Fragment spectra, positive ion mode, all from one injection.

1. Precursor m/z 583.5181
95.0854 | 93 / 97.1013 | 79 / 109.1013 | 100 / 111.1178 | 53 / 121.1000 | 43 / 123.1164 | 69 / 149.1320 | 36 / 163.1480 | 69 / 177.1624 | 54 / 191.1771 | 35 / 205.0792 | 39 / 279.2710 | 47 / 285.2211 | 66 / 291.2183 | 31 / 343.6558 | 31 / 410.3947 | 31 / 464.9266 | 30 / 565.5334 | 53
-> Small ions: 163.1480 C12H19+, 149.1320 C11H17+, 123.1164 C9H15+, 111.1178 C8H15+, 109.1013 C8H13+, 97.1013 C7H13+, 95.0854 C7H11+. Observed at 66.2 min.

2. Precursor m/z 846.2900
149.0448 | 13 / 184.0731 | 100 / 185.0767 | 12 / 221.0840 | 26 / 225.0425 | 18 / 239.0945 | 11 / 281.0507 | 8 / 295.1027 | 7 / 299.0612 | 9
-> Likely siloxane background ion. Observed at 66.4 min.

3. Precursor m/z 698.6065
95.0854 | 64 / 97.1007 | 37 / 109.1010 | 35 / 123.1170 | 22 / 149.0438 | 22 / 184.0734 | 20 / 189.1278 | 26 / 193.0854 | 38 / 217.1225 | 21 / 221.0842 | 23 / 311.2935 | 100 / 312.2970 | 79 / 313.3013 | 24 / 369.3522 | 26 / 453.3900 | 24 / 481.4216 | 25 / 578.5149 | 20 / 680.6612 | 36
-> Small ions: 123.1170 C9H15+, 109.1010 C8H13+, 97.1007 C7H13+, 95.0854 C7H11+. Observed at 66.6 min.

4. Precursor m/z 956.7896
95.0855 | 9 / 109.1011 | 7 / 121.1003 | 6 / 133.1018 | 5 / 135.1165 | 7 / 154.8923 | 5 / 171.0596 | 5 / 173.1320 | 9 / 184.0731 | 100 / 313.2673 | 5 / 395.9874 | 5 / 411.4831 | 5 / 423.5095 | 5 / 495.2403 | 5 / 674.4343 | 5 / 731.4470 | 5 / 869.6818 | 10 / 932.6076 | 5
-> Small ions: 135.1165 C10H15+, 133.1018 C10H13+, 109.1011 C8H13+, 95.0855 C7H11+. Observed at 66.7 min.

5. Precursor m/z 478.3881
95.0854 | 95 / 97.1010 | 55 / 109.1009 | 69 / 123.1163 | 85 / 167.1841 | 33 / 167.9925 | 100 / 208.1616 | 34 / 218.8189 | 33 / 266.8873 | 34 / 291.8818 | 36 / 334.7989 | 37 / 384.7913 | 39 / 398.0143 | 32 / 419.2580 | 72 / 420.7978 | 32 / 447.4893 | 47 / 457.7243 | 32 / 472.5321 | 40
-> Tentative composition C29H52NO4+. Observed at 66.7 min.

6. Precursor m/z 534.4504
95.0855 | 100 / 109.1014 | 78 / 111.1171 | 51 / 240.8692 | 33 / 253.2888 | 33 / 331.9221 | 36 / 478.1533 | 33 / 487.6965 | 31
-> Tentative composition C33H60NO4+. Observed at 66.7 min.
Assigned peaks: 95.0855 C7H11+ | 109.1014 C8H13+ | 111.1171 C8H15+ | 253.2888 C18H37+

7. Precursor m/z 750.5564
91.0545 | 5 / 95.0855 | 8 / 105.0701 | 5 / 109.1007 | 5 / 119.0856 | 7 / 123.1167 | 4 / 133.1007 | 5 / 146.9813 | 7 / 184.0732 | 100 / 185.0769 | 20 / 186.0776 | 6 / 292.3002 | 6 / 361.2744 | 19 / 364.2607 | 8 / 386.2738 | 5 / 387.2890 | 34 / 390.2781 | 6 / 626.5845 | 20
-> Small ions: 119.0856 C9H11+, 109.1007 C8H13+, 95.0855 C7H11+, 91.0545 C7H7+. Observed at 66.8 min.

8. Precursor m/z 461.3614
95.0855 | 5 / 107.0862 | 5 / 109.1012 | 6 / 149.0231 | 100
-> Tentative composition C29H49O4+. Observed at 66.8 min.
Assigned peaks: 95.0855 C7H11+ | 107.0862 C8H11+ | 109.1012 C8H13+ | 149.0231 C8H5O3+
Possible structures for C29H48O4 [M+H]+ (probability): 1-O-decyl 2-O-undecyl benzene-1,2-dicarboxylate, CCCCCCCCCCCOC(=O)c1ccccc1C(=O)OCCCCCCCCCC, p=0.18 | other, p=0.82

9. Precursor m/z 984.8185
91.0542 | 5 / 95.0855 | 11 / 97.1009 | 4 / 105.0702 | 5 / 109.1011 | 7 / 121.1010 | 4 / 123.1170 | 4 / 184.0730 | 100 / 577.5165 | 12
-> Small ions: 109.1011 C8H13+, 105.0702 C8H9+, 95.0855 C7H11+, 91.0542 C7H7+. Observed at 66.9 min.

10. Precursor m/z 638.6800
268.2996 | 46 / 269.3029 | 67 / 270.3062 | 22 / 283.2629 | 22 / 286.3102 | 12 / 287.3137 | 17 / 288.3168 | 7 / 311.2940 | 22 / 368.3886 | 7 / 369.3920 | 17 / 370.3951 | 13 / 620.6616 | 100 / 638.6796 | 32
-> Tentative composition C42H88NO2+. This scan alone may not settle the call. Observed at 67.0 min.

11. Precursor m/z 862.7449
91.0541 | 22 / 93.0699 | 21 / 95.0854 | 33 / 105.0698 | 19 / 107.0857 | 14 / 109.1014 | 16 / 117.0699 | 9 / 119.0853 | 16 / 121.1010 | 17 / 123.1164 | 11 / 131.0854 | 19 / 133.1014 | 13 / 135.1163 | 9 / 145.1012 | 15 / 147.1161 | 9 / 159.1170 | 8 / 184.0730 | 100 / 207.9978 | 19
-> Small ions: 159.1170 C12H15+, 145.1012 C11H13+, 135.1163 C10H15+, 133.1014 C10H13+, 131.0854 C10H11+, 123.1164 C9H15+, 121.1010 C9H13+, 119.0853 C9H11+, 117.0699 C9H9+, 109.1014 C8H13+, 107.0857 C8H11+, 105.0698 C8H9+, 95.0854 C7H11+, 93.0699 C7H9+, 91.0541 C7H7+. Possible markers: 91.0541 (benzyl or tropylium). Observed at 67.0 min.

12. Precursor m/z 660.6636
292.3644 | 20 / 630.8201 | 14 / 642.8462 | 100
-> The ion is C44H86NO2+. This scan alone may not settle the call. Much of the strong signal is not assigned to this ion. Observed at 67.1 min.

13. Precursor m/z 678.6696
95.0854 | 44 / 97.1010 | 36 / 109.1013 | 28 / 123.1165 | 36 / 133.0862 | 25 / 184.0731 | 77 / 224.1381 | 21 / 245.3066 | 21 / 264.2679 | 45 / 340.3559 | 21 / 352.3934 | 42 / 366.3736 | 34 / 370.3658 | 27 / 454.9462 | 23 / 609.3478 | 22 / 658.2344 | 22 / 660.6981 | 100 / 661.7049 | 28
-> Small ions: 123.1165 C9H15+, 109.1013 C8H13+, 97.1010 C7H13+, 95.0854 C7H11+. Observed at 67.2 min.

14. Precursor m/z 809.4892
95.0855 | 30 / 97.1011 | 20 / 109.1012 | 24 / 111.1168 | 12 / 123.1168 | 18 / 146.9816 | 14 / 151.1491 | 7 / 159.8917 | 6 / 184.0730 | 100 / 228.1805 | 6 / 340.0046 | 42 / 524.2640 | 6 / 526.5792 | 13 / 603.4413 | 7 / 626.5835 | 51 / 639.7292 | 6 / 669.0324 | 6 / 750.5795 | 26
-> Small ions: 151.1491 C11H19+, 123.1168 C9H15+, 111.1168 C8H15+, 109.1012 C8H13+, 97.1011 C7H13+, 95.0855 C7H11+. Observed at 67.3 min.

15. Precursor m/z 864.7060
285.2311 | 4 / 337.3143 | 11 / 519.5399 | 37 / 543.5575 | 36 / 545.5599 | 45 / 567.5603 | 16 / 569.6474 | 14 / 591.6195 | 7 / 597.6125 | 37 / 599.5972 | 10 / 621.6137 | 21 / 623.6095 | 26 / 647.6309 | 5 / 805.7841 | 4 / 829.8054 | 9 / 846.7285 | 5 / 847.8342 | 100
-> Tentative composition C55H94NO6+. Observed at 67.4 min.

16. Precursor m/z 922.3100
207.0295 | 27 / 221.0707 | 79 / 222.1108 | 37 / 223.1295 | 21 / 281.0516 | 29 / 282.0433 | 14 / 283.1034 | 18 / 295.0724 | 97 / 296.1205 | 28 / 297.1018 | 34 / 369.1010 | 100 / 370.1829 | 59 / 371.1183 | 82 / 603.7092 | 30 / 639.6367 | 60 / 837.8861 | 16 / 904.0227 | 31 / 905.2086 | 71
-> Likely siloxane background ion. This scan alone may not settle the call. Observed at 67.4 min.

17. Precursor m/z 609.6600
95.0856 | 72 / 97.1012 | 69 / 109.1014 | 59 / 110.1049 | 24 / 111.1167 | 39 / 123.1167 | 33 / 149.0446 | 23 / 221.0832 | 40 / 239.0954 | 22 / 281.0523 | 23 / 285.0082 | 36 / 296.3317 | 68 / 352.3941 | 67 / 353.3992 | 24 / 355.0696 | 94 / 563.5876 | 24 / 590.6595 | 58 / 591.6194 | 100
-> Small ions: 123.1167 C9H15+, 111.1167 C8H15+, 109.1014 C8H13+, 97.1012 C7H13+, 95.0856 C7H11+. Observed at 67.5 min.

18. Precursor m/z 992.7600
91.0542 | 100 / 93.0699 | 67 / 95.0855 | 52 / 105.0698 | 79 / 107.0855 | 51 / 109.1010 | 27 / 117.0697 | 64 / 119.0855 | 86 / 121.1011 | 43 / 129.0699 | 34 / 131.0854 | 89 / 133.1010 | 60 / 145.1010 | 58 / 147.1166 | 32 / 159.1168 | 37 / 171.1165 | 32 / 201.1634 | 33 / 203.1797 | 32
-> Tentative composition C65H100NO6+. Observed at 67.5 min.

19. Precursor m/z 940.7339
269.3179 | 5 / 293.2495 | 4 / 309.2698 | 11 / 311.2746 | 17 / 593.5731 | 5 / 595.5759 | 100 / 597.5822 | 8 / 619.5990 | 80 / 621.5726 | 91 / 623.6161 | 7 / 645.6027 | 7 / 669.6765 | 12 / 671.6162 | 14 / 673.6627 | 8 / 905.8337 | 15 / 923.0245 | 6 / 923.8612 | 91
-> Tentative composition C61H98NO6+. Observed at 67.6 min.

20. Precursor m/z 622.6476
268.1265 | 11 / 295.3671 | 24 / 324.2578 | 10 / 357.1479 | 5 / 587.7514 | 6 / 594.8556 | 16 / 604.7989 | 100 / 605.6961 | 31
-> Tentative composition C41H84NO2+. This scan alone may not settle the call. Observed at 67.7 min.

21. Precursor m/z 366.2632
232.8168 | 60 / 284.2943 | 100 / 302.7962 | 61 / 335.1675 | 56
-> Tentative composition C21H36NO4+. Observed at 67.7 min.

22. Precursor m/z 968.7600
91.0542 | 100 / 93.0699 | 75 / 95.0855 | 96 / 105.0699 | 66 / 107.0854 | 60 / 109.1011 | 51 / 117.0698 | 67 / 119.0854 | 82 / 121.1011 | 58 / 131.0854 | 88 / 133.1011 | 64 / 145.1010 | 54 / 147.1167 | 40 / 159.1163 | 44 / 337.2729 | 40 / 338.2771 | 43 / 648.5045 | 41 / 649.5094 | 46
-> Tentative composition C63H100NO6+. The selected precursor is its M+2 isotope peak. Observed at 67.8 min.

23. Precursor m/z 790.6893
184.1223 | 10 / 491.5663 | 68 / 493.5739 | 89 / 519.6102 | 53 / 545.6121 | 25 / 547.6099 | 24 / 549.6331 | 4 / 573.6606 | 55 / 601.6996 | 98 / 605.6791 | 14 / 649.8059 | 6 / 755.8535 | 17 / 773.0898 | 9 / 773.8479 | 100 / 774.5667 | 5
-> The ion is C49H92NO6+. This scan alone may not settle the call. Observed at 67.8 min.

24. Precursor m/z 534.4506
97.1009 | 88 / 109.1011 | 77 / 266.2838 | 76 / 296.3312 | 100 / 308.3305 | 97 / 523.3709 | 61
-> Tentative composition C33H60NO4+. Observed at 67.8 min.
Assigned peaks: 97.1009 C7H13+ | 109.1011 C8H13+ | 266.2838 C18H36N+ | 296.3312 C20H42N+ | 308.3305 C21H42N+

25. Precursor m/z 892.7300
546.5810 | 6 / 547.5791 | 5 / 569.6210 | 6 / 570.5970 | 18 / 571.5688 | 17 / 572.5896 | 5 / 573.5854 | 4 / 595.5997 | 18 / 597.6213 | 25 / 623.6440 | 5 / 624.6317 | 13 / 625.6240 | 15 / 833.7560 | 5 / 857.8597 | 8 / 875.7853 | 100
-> The ion is C57H98NO6+. This scan alone may not settle the call. Observed at 67.8 min.
Assigned peaks: 547.5791 C38H75O+ | 570.5970 C40H76N+ | 595.5997 C39H79O3+ | 623.6440 C45H83+ | 624.6317 C40H82NO3+ | 625.6240 C44H81O+

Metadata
Source: Mus musculus; MERS coronavirus
MS platform: LTQ Orbitrap Velos
Strain: C57BL/6J-hDPP4
Material: lung
Time: day 4
Dose: 5x10^6 pfu
Treatment: icMERS-CoV MA1 infection, 5x10^6 pfu
Method: lipidomics LC-MS/MS positive mode, LTQ Orbitrap Velos, HSS T3
Dataset: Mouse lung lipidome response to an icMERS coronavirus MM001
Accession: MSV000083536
